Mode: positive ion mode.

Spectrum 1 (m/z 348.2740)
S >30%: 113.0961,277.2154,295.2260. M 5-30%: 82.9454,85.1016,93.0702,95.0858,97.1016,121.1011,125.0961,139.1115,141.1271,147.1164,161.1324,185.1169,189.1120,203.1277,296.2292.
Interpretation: Tentatively the lipid FA 18:1;O3 (C18H34O5, [M+NH4]+). Eluted at 248 s.
Assigned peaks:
295.2260 = C18H31O3+ (2 H2O + NH3 lost)
277.2154 = C18H29O2+ (H9NO3 lost)
203.1277 = C10H19O4+
189.1120 = C9H17O4+
185.1169 = C10H17O3+
161.1324 = C12H17+
147.1164 = C11H15+
141.1271 = C9H17O+
139.1115 = C9H15O+
125.0961 = C8H13O+
121.1011 = C9H13+
113.0961 = C7H13O+
97.1016 = C7H13+
95.0858 = C7H11+
93.0702 = C7H9+
85.1016 = C6H13+

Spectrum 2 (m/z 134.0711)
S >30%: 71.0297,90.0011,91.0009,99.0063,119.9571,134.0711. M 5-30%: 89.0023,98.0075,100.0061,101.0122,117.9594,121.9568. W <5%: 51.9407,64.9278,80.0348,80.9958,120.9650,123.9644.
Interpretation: Ion formula probably C7H8N3+. This spectrum alone may not be enough to confirm it. Some main peaks are unassigned, so the spectrum may be mixed. Eluted at 501 s.

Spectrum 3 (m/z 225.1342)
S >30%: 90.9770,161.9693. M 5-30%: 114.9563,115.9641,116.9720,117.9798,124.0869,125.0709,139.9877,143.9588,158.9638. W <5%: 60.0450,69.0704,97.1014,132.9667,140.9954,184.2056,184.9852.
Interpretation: Ion formula probably C10H17N4O2+. This ion alone may not settle the call. Some main peaks are unassigned, so the spectrum may be mixed. Eluted at 494 s.

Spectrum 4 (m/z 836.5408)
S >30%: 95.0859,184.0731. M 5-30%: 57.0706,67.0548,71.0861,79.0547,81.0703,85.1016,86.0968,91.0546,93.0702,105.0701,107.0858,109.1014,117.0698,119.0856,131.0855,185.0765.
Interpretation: Ion formula probably C46H79NO10P+. Eluted at 497 s.
Assigned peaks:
184.0731 = C5H15NO4P+
131.0855 = C10H11+
119.0856 = C9H11+
117.0698 = C9H9+
109.1014 = C8H13+
107.0858 = C8H11+
105.0701 = C8H9+
95.0859 = C7H11+
93.0702 = C7H9+
91.0546 = C7H7+
86.0968 = C5H12N+
85.1016 = C6H13+
81.0703 = C6H9+
79.0547 = C6H7+
71.0861 = C5H11+
67.0548 = C5H7+
57.0706 = C4H9+

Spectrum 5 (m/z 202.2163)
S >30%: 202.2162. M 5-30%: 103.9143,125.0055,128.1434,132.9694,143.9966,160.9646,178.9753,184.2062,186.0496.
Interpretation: Ion formula probably C12H28NO+. Eluted at 225 s.

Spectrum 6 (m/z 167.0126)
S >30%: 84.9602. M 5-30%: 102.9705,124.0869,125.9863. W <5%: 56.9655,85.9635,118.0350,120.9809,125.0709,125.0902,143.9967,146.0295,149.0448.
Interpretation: Probably not a sample metabolite as such: calcium adduct ion, CaC5H7N2O2+. Eluted at 344 s.

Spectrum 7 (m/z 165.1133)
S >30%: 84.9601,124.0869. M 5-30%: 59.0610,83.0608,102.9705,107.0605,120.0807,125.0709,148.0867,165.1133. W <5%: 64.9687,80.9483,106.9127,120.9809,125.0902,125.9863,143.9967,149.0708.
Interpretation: Composition C8H13N4+; not identified further. This scan alone may not settle the call. Eluted at 388 s.
Assigned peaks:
165.1133 = precursor
148.0867 = C8H10N3+ (NH3 lost)
124.0869 = C6H10N3+ (C2H3N lost)
107.0605 = C6H7N2+ (C2H6N2 lost)
83.0608 = C4H7N2+ (C4H6N2 lost)
59.0610 = C2H7N2+

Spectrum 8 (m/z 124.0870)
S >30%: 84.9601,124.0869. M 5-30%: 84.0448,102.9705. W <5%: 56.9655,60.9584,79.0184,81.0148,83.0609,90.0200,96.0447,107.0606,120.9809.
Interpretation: Ion formula probably C6H10N3+. This spectrum alone may not be enough to confirm it. Eluted at 270 s.

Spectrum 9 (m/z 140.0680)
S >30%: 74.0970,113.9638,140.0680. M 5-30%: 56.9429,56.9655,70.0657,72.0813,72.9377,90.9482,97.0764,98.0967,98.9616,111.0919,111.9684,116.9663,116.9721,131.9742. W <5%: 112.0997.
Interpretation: Not annotated. Eluted at 223 s.

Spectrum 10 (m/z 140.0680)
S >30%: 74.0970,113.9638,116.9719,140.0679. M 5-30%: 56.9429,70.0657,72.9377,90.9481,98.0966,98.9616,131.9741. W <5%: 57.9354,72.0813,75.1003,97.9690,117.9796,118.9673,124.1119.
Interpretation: Unknown. Eluted at 376 s.

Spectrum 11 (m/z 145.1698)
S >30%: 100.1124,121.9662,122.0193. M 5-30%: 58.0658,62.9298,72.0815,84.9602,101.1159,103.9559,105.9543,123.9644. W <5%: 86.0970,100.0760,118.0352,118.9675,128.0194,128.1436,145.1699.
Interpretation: Likely formula C8H20N2 ([M+H]+, ion C8H21N2+). Eluted at 187 s.

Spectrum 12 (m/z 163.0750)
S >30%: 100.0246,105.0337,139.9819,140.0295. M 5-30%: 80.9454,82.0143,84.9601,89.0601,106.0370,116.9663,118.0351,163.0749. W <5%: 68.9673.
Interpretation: Composition C10H11O2+; not identified further. Eluted at 229 s.

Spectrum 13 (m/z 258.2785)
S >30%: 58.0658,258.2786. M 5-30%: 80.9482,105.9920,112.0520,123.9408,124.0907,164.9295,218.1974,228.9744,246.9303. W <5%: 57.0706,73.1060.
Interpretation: Ion formula probably C16H36NO+. Eluted at 300 s.

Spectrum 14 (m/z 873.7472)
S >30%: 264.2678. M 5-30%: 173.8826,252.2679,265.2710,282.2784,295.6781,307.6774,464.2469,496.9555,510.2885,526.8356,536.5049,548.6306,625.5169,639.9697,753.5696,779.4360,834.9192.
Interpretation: Tentatively the lipid HexCer 44:1;O3 (C50H97NO9, [M+NH4]+). Eluted at 458 s.
Assigned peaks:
536.5049 = C34H66NO3+
282.2784 = C18H36NO+
264.2678 = C18H34N+
252.2679 = C17H34N+

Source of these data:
Acquired on: Q Exactive
Study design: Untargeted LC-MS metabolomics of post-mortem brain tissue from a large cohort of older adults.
Sample: run type: blank
Title: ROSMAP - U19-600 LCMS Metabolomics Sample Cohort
